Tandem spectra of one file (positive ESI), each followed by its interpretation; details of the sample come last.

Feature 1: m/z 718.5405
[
• {81.069, 295}
• {95.087, 300}
• {184.074, 1582} (C5H15NO4P+)
• {195.004, 319}
• {239.236, 633} (C16H31O+)
• {248.246, 244}
• {265.256, 319}
• {308.297, 630}
• {313.275, 434} (C19H37O3+)
• {339.288, 612}
• {576.575, 464}
• {577.517, 10000} (C37H69O4+)
• {578.523, 4368}
• {579.529, 952}
]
Ion formula C39H77NO8P+; adduct and structure open. This scan alone may not settle the call. It comes off at 8.6 min.

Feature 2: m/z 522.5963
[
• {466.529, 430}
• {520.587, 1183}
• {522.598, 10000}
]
Ion formula probably C36H76N+. This scan alone may not settle the call. It comes off at 9.7 min.

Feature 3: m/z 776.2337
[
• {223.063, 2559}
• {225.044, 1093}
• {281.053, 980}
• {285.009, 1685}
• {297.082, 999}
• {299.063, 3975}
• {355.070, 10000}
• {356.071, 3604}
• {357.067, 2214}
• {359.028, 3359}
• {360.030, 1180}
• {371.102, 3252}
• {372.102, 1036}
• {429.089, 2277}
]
Likely siloxane background ion. It comes off at 10.5 min.

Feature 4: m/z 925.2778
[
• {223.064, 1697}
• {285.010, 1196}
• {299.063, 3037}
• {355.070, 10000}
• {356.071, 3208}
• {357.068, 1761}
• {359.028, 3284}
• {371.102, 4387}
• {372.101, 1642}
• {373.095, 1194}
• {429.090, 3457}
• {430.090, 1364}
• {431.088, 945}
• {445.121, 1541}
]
Likely siloxane background ion. It comes off at 11.4 min.

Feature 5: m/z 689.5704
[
• {95.087, 203}
• {109.101, 185} (C8H13+)
• {183.173, 541} (C12H23O+)
• {439.378, 1255} (C27H51O4+)
• {440.383, 453}
• {461.361, 478} (C27H50NaO4+)
• {462.361, 232}
• {467.409, 1555}
• {468.414, 481}
• {489.394, 555}
• {490.394, 417}
• {495.442, 219} (C31H59O4+)
• {686.449, 193}
• {689.570, 10000} (C41H78NaO6+ (precursor))
]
C41H78NaO6+; most likely C41H78O6 as [M+Na]+. No structure assigned. Class: Glycerolipids. This scan alone may not settle the call. It comes off at 11.6 min.

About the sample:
Mass spectrometer: maXis
Run type: blank
Method: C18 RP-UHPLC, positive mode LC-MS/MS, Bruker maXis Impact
Project: GFOP - Food - Plate22 grain complex
